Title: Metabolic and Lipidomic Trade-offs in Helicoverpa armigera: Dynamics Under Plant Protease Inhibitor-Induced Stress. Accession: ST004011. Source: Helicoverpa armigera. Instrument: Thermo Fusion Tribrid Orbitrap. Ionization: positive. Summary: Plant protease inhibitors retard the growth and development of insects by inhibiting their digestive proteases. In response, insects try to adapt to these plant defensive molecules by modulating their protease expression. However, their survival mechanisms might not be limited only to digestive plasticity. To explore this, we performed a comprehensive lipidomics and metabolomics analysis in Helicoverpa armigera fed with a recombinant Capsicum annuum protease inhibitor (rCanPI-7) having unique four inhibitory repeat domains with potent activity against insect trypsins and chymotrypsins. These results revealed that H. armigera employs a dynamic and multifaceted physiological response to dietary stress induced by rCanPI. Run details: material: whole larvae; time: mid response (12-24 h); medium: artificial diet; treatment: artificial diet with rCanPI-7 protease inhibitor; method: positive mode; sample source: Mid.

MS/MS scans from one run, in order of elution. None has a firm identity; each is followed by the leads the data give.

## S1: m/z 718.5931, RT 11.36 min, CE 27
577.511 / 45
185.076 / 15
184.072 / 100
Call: Lipid SM 35:1;O2 (C40H81N2O6P, [M+H]+); chains and positions are not fixed. The selected precursor is its M+1 isotope peak. Estimated probability 0.93.

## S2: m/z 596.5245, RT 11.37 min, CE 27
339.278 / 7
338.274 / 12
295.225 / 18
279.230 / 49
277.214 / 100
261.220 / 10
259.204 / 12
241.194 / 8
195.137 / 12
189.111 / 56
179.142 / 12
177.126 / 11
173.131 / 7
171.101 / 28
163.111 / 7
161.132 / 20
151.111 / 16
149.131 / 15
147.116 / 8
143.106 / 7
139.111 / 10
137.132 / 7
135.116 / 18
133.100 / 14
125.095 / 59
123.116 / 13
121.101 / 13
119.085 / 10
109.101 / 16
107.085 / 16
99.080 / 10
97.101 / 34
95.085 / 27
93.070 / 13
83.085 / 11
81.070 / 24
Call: Tentative composition C36H70NO5+. The call may need more than this one scan. Estimated probability 0.76.
Peak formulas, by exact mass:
- 295.225: C18H31O3+
- 279.230: C18H31O2+
- 277.214: C18H29O2+
- 261.220: C18H29O+
- 259.204: C18H27O+
- 241.194: C18H25+
- 195.137: C12H19O2+
- 189.111: C9H17O4+
- 179.142: C12H19O+
- 177.126: C12H17O+
- 173.131: C13H17+
- 171.101: C9H15O3+
- 163.111: C11H15O+
- 161.132: C12H17+
- 151.111: C10H15O+
- 149.131: C11H17+
- 147.116: C11H15+
- 143.106: C8H15O2+
- 139.111: C9H15O+
- 137.132: C10H17+
- 135.116: C10H15+
- 133.100: C10H13+
- 125.095: C8H13O+
- 123.116: C9H15+
- 121.101: C9H13+
- 119.085: C9H11+
- 109.101: C8H13+
- 107.085: C8H11+
- 99.080: C6H11O+
- 97.101: C7H13+
- 95.085: C7H11+
- 93.070: C7H9+
- 83.085: C6H11+
- 81.070: C6H9+

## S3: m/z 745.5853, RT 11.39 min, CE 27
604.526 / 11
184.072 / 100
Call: C41H82N2O7P+; most likely C41H81N2O7P as [M+H]+. No structure assigned. This scan alone may not settle the call. Estimated probability 0.74.
Peak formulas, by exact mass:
- 184.072: C5H15NO4P+

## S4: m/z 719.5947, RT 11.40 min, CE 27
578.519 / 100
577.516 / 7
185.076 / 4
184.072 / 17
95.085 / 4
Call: Likely the lipid SM 35:1;O2 (C40H81N2O6P, [M+H]+). The selected precursor is its M+2 isotope peak. Estimated probability 0.81. The spectrum may be mixed.

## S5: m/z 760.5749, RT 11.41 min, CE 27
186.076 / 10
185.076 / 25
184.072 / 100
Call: Lipid PC 34:2 (C42H80NO8P, [M+H]+); chains and positions are not fixed. The selected precursor is its M+2 isotope peak. Estimated probability 0.92.

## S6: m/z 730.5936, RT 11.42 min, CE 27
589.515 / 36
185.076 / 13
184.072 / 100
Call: Likely the lipid SM 36:2;O2 (C41H81N2O6P, [M+H]+). The selected precursor is its M+1 isotope peak. Estimated probability 0.89.

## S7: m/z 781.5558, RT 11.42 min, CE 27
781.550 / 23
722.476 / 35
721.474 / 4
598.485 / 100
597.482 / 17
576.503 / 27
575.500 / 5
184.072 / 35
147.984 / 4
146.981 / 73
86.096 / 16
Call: Lipid PC 34:2 (C42H80NO8P, [M+Na]+); chains and positions are not fixed. The selected precursor is its M+1 isotope peak. Estimated probability 0.92.

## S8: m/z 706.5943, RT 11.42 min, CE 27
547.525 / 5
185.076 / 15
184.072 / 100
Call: Composition C39H82N2O6P+; not identified further. Likely class: Sphingolipids. The selected precursor is its M+1 isotope peak. Estimated probability 0.92.

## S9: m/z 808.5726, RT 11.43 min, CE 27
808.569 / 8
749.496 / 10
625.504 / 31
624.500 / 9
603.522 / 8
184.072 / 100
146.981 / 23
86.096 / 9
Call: Tentatively the lipid PC 38:5 (C46H82NO8P, [M+H]+). Estimated probability 0.56.
Peak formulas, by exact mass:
- 184.072: C5H15NO4P+
- 86.096: C5H12N+

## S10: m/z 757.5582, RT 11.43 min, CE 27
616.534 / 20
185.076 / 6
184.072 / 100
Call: Composition C42H79NO8P+; not identified further. The selected precursor is its M+1 isotope peak. Estimated probability 0.95.

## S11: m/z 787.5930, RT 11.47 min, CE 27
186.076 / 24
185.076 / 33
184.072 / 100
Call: Tentative composition C43H84N2O8P+. Another ion of the same compound would help confirm this. Estimated probability 0.79.
Peak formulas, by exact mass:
- 184.072: C5H15NO4P+

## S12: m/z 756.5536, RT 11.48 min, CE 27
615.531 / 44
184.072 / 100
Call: Composition C42H79NO8P+; not identified further. This scan alone may not settle the call. Estimated probability 0.94.
Peak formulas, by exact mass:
- 615.531: C40H71O4+ (C2H8NO4P lost)
- 184.072: C5H15NO4P+

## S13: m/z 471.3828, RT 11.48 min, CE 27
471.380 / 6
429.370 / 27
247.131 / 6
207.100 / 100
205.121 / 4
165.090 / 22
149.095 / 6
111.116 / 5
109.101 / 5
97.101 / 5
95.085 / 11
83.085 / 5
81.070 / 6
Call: C31H51O3+; most likely C31H50O3 as [M+H]+. No structure assigned. Estimated probability 0.72.
Chance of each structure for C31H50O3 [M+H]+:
- CCCCCCCCCCCCCC=CCC1(C)CCc2c(C)c(OC(C)=O)c(C)c(C)c2O1 10%
- CC(=O)Oc1c(C)c(C)c2c(c1C)CCC(C)(C=CCC(C)CCCC(C)CCCC(C)C)O2 (in silico) 8%
- not listed 82%
Peak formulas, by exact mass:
- 471.380: C31H51O3+ precursor
- 429.370: C29H49O2+ (C2H2O lost)
- 247.131: C15H19O3+
- 207.100: C12H15O3+
- 205.121: C13H17O2+
- 165.090: C10H13O2+
- 149.095: C10H13O+
- 111.116: C8H15+
- 109.101: C8H13+
- 97.101: C7H13+
- 95.085: C7H11+
- 83.085: C6H11+
- 81.070: C6H9+

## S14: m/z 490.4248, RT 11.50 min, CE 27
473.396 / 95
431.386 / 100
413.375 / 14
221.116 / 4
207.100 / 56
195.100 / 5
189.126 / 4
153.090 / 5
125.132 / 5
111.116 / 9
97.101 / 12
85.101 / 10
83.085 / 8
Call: Likely alpha-TOCHOPHERYL ACETATE, CC(=O)Oc1c(C)c(C)c2c(c1C)CCC(C)(CCCC(C)CCCC(C)CCCC(C)C)O2 or a close isomer (C31H52O3, [M+NH4]+). Estimated probability 0.82.
Chance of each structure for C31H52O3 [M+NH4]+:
- alpha-TOCHOPHERYL ACETATE, CC(=O)Oc1c(C)c(C)c2c(c1C)CCC(C)(CCCC(C)CCCC(C)CCCC(C)C)O2 26%
- CC(=O)Oc1c(C)c(C)c2c(c1C)C(C)C(C)(CCCC(C)CCCC(C)CCCC(C)C)O2 15%
- CC(=O)Oc1c(C)c(C)c2c(c1C)C(CCC(C)CCCC(C)CCCC(C)C)C(C)(C)CO2 12%
- CCCCCCCCCCCCCCCCC1(C)CCc2c(C)c(OC(C)=O)c(C)c(C)c2O1 8%
- CC(=O)Oc1c(C)c(C)c2c(c1C)CCC(C)(CCCCC(C)CCCC(C)CCC(C)C)O2 5%
- not listed 34%
Peak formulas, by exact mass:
- 473.396: C31H53O3+ (NH3 lost)
- 431.386: C29H51O2+ (C2H5NO lost)
- 413.375: C29H49O+ (C2H7NO2 lost)
- 221.116: C13H17O3+
- 207.100: C12H15O3+
- 195.100: C11H15O3+
- 189.126: C13H17O+
- 153.090: C9H13O2+
- 125.132: C9H17+
- 111.116: C8H15+
- 97.101: C7H13+
- 85.101: C6H13+
- 83.085: C6H11+

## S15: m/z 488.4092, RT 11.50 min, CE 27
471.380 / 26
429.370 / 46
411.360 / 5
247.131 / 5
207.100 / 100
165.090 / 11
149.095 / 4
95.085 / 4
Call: Tentatively C=C(C)CCCC(C)CCCC(C)CCCC1(C)CCc2c(C)c(OC(C)=O)c(C)c(C)c2O1 or a related isomer (C31H50O3, [M+NH4]+). Estimated probability 0.50.
Chance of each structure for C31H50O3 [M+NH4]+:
- C=C(C)CCCC(C)CCCC(C)CCCC1(C)CCc2c(C)c(OC(C)=O)c(C)c(C)c2O1 50%
- CCCCCCCCCCCCCC=CCC1(C)CCc2c(C)c(OC(C)=O)c(C)c(C)c2O1 7%
- not listed 43%
Peak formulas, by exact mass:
- 471.380: C31H51O3+ (NH3 lost)
- 429.370: C29H49O2+ (C2H5NO lost)
- 411.360: C29H47O+ (C2H7NO2 lost)
- 247.131: C15H19O3+
- 207.100: C12H15O3+
- 165.090: C10H13O2+
- 149.095: C10H13O+
- 95.085: C7H11+

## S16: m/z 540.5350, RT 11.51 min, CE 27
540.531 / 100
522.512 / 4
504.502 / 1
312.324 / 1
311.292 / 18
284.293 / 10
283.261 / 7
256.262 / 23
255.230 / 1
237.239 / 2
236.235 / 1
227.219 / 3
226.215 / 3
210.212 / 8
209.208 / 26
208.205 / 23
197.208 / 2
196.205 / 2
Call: Tentative composition C34H70NO3+. This scan alone may not settle the call. Estimated probability 0.76.
Peak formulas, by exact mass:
- 540.531: C34H70NO3+ precursor
- 312.324: C20H42NO+
- 311.292: C20H39O2+
- 284.293: C18H38NO+
- 283.261: C18H35O2+
- 256.262: C16H34NO+
- 255.230: C16H31O2+
- 236.235: C16H30N+
- 226.215: C14H28NO+
- 208.205: C14H26N+
- 196.205: C13H26N+
